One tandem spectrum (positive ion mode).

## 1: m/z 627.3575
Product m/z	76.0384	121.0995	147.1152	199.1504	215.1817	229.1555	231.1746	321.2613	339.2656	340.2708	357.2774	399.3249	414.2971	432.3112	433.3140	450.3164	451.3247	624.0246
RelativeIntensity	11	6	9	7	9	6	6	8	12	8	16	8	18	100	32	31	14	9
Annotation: Ion formula probably C32H52NO11+. The selected precursor is its M+1 isotope peak. Retention 4.9 min.

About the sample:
Sample origin: Homo sapiens
MS platform: maXis 4G
Preparation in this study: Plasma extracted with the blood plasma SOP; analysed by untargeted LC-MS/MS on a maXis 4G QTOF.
Clinical group: liver cirrhosis
Material: blood plasma
Title: Nobel twin study blood plasma
MassIVE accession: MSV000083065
